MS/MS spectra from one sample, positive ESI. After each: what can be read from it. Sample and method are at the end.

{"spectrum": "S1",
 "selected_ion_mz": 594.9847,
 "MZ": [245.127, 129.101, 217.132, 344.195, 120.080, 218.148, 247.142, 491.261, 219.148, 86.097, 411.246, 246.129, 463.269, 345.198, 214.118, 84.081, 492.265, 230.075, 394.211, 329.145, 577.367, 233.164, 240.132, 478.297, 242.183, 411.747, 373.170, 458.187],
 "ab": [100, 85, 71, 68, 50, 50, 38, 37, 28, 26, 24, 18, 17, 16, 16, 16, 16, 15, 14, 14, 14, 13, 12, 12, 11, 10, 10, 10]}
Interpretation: By mass alone: 86.097 C5H12N+, 84.081 C5H10N+. Often a marker: 86.097 (leucine or isoleucine immonium), 84.081 (lysine or pipecolate immonium); isomers are possible. Retention 4.2 min.

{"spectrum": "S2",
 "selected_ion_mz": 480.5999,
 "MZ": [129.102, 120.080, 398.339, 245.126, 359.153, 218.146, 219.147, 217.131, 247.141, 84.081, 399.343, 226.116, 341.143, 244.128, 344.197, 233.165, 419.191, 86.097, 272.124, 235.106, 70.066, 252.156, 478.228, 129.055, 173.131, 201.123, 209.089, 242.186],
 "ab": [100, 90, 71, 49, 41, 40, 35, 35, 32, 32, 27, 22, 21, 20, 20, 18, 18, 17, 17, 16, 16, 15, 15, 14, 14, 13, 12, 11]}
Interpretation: By mass alone: 129.055 C6H9O3+, 86.097 C5H12N+, 84.081 C5H10N+. Often a marker: 86.097 (leucine or isoleucine immonium), 84.081 (lysine or pipecolate immonium); isomers are possible. Retention 4.2 min.

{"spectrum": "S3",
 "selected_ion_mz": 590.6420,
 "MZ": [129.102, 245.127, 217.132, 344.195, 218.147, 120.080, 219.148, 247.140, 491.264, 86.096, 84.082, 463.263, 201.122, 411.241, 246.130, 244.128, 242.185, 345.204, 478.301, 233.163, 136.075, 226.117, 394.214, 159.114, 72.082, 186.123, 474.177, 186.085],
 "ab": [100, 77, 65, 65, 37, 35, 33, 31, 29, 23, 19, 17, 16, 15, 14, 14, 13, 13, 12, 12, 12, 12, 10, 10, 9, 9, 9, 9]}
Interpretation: By mass alone: 86.096 C5H12N+. Often a marker: 86.096 (leucine or isoleucine immonium); isomers are possible. Retention 4.3 min.

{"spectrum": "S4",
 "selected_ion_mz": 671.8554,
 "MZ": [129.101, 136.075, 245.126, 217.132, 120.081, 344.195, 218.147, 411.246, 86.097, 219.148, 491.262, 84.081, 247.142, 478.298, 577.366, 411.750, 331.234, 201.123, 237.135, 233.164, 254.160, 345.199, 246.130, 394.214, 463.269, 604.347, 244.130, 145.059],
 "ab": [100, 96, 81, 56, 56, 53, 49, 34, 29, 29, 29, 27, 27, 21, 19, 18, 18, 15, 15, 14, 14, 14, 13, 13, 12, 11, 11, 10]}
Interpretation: By mass alone: 86.097 C5H12N+, 84.081 C5H10N+. Often a marker: 86.097 (leucine or isoleucine immonium), 84.081 (lysine or pipecolate immonium); isomers are possible. Retention 4.3 min.

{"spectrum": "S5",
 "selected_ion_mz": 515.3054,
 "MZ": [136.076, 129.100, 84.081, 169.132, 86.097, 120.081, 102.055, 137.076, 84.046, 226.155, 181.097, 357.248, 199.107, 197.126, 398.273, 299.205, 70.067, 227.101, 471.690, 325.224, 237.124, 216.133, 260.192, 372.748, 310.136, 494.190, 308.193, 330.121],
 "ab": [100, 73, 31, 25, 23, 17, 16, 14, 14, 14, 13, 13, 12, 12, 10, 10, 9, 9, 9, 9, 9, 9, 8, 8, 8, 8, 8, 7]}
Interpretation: By mass alone: 102.055 C4H8NO2+, 86.097 C5H12N+, 84.081 C5H10N+. Often a marker: 86.097 (leucine or isoleucine immonium), 84.081 (lysine or pipecolate immonium); isomers are possible. Retention 4.3 min.

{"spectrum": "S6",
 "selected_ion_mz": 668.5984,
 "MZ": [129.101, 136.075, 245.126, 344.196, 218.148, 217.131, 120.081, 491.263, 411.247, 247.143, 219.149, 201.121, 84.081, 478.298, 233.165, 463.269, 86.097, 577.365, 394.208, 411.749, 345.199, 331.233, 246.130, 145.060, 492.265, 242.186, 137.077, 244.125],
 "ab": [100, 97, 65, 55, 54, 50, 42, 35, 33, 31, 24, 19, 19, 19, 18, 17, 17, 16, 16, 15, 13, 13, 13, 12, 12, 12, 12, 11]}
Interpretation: By mass alone: 86.097 C5H12N+, 84.081 C5H10N+. Often a marker: 86.097 (leucine or isoleucine immonium), 84.081 (lysine or pipecolate immonium); isomers are possible. Retention 4.4 min.

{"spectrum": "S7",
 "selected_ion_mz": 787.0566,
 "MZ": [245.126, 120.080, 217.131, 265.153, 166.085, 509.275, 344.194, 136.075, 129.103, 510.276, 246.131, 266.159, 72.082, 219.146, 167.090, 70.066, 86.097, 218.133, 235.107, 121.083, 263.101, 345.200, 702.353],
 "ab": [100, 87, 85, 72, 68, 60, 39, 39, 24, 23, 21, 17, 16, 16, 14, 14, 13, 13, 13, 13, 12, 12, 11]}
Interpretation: By mass alone: 86.097 C5H12N+. Retention 4.5 min.

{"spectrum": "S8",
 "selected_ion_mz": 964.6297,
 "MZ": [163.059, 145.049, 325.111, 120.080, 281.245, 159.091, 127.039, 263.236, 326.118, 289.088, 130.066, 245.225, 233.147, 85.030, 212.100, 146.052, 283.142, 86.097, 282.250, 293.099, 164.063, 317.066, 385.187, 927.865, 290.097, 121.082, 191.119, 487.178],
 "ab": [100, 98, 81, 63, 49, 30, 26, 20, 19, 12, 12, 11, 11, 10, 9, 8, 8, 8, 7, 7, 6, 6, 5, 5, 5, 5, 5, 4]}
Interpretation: By mass alone: 159.091 C10H11N2+, 86.097 C5H12N+. Often a marker: 159.091 (tryptophan immonium); isomers are possible. Retention 4.6 min.

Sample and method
Organism or sample type: Solanum tuberosum
MS platform: maXis
Study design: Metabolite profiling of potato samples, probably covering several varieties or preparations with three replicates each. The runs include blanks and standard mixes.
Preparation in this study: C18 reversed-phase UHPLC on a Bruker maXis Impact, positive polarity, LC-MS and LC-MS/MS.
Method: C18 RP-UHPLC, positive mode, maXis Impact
Title: Food potato 2018
Repository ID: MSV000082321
